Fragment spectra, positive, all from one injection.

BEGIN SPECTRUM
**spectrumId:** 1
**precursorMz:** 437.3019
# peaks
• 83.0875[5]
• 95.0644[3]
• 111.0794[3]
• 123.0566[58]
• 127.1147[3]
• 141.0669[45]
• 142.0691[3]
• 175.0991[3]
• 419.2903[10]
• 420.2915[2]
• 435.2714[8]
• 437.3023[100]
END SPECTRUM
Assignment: Ion C24H41N2O5+, likely [M+H]+ of C24H40N2O5; structure open. A better scan would help confirm this. Eluted at 5.0 min.
Assigned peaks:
- 83.0875 C6H11+
- 111.0794 C7H11O+
- 123.0566 C6H7N2O+
- 141.0669 C6H9N2O2+
- 419.2903 C24H39N2O4+
- 437.3023 precursor

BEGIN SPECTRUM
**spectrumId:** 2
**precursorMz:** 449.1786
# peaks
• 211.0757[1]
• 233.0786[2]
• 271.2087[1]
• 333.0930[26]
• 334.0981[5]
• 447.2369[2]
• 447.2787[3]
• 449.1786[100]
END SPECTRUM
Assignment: Tentative composition C21H30NaO9+. A better scan would help confirm this. Eluted at 5.0 min.
Assigned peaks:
- 333.0930 C15H18NaO7+
- 449.1786 precursor

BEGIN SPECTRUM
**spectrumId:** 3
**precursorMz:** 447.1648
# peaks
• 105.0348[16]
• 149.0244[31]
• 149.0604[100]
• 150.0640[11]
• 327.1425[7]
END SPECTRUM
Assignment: Tentative composition C23H27O9+. A better scan would help confirm this. Eluted at 5.1 min.
Ranked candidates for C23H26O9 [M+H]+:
- 9% O=C(OCCOCCOCCOCCOC(=O)c1ccccc1C(=O)O)c1ccccc1 (in silico)
- 5% O=C(OCCOCCOC(=O)c1ccccc1C(=O)OCCOCCO)c1ccccc1 (in silico)
- 86% none of these
Assigned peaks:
- 105.0348 C7H5O+
- 149.0244 C8H5O3+
- 149.0604 C9H9O2+
- 327.1425 C16H23O7+

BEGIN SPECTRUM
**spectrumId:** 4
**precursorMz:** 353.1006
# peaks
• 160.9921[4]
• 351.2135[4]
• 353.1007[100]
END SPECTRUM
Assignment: Tentative composition C18H18NaO6+. A better scan would help confirm this. Eluted at 5.1 min.

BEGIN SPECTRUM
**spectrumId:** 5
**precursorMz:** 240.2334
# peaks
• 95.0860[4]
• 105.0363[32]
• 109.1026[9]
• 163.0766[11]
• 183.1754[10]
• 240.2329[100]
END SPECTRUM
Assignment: Ion formula C15H30NO+; adduct and structure open. A better scan would help confirm this. Eluted at 5.1 min.

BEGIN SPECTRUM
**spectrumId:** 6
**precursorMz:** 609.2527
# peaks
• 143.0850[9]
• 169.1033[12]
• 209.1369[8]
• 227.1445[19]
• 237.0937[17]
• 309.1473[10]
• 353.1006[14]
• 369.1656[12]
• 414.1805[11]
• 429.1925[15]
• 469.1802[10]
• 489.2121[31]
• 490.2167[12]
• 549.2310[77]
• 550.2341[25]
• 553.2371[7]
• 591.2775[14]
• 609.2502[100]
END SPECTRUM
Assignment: Ion C28H42NaO13+, likely [M+Na]+ of C28H42O13; structure open. A better scan would help confirm this. Eluted at 5.2 min.
Assigned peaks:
- 169.1033 C13H13+
- 209.1369 C9H21O5+
- 227.1445 C16H19O+
- 237.0937 C16H13O2+
- 369.1656 C20H26NaO5+
- 429.1925 C22H30NaO7+
- 549.2310 C26H38NaO11+
- 609.2502 precursor

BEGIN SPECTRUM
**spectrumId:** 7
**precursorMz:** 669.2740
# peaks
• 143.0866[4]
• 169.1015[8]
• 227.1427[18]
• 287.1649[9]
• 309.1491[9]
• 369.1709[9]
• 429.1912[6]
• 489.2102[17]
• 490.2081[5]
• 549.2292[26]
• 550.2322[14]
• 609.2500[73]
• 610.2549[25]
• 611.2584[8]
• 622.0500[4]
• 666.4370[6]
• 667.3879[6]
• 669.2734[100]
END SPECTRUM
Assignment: Ion C30H46NaO15+, likely [M+Na]+ of C30H46O15; structure open. A better scan would help confirm this. Eluted at 5.3 min.
Assigned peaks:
- 143.0866 C11H11+
- 169.1015 C13H13+
- 369.1709 C20H26NaO5+
- 429.1912 C22H30NaO7+
- 489.2102 C24H34NaO9+
- 609.2500 C28H42NaO13+
- 669.2734 precursor

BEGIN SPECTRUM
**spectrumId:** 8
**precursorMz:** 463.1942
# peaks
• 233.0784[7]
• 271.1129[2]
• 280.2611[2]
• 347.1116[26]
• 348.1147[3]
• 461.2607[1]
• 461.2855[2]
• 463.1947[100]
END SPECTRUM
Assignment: Ion C22H32NaO9+, likely [M+Na]+ of C22H32O9; structure open. Eluted at 5.3 min.
Assigned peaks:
- 233.0784 C11H14NaO4+
- 271.1129 C11H20NaO6+
- 347.1116 C16H20NaO7+
- 463.1947 precursor

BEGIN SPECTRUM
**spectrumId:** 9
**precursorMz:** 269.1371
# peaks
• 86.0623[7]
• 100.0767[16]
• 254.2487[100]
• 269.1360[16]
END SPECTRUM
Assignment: Tentative composition C14H21O5+. A better scan would help confirm this. Much of the strong signal is not assigned to this ion. Eluted at 5.3 min.

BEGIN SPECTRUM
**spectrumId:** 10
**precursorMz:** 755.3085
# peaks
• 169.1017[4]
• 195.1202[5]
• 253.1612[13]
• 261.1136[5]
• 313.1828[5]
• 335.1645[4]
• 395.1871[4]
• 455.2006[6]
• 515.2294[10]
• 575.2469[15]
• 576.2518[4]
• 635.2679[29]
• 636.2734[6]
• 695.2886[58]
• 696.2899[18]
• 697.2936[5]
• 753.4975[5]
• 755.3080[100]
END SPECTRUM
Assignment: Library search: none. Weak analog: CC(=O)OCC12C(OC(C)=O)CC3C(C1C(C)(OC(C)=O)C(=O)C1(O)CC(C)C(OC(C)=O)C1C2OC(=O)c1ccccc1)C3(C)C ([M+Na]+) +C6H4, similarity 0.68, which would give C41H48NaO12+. Ranked ion formulas (unconfirmed): C43H47O12+ 0.20. Neutral losses: C2H4O2 to 695.2886, C6H12O6 to 575.2469. Eluted at 5.4 min.

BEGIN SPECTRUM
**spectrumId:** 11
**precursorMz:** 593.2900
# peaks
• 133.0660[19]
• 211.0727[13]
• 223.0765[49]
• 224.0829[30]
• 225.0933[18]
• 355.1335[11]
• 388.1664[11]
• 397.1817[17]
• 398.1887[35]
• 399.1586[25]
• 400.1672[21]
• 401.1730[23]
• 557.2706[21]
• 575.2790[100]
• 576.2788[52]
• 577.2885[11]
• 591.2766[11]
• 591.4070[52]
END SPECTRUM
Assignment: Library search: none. No formula scored well. Neutral losses: H2O to 575.2790, 2 H2O to 557.2706. Eluted at 5.6 min.

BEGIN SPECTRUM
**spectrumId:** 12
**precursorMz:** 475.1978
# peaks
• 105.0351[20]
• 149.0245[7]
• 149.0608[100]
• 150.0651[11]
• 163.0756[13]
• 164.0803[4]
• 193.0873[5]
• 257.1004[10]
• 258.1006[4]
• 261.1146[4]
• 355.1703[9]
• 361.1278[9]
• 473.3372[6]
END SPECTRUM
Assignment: Ion C25H31O9+, likely [M+H]+ of C25H30O9; structure open. Class: Benzene and substituted derivatives. This ion alone may not settle the call. Eluted at 5.6 min.
Assigned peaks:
- 105.0351 C7H5O+
- 149.0245 C8H5O3+
- 149.0608 C9H9O2+
- 163.0756 C10H11O2+
- 193.0873 C11H13O3+
- 257.1004 C12H17O6+
- 261.1146 C15H17O4+
- 361.1278 C19H21O7+

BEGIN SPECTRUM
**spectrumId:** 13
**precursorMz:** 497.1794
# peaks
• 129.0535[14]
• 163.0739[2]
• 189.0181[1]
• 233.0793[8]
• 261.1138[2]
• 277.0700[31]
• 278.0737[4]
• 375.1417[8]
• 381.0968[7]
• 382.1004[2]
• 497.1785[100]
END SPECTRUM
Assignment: Ion C25H30NaO9+, likely [M+Na]+ of C25H30O9; structure open. Class: Benzene and substituted derivatives. Eluted at 5.6 min.
Assigned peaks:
- 261.1138 C15H17O4+
- 381.0968 C19H18NaO7+
- 497.1785 precursor

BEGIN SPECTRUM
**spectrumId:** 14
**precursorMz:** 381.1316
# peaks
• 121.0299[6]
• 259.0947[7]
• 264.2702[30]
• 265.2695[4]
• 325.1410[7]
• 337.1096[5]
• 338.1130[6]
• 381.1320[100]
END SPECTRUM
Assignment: Tentative composition C20H22NaO6+. A better scan would help confirm this. Eluted at 5.7 min.

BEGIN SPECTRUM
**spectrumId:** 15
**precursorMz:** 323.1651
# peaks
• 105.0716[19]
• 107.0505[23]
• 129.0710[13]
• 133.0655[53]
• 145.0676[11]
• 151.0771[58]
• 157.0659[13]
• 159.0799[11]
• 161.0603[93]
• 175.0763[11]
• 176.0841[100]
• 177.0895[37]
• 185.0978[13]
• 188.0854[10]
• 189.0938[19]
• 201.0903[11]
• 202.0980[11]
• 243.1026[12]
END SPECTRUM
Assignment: Tentative composition C21H23O3+. A better scan would help confirm this. Eluted at 5.8 min.
Assigned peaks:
- 105.0716 C8H9+
- 107.0505 C7H7O+
- 129.0710 C10H9+
- 133.0655 C9H9O+
- 151.0771 C9H11O2+
- 157.0659 C11H9O+
- 159.0799 C11H11O+
- 161.0603 C10H9O2+
- 175.0763 C11H11O2+
- 185.0978 C13H13O+
- 201.0903 C13H13O2+
- 243.1026 C15H15O3+

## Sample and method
Source: Homo sapiens
MS platform: maXis
Preparation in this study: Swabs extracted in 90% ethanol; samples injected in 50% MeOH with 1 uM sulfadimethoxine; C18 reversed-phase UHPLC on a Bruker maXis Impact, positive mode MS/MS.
Sample metadata: method: C18 RP-UHPLC, positive, Bruker maXis Impact; material: rectal swab; clinical group: pregnant; treatment: before probiotic supplement
Data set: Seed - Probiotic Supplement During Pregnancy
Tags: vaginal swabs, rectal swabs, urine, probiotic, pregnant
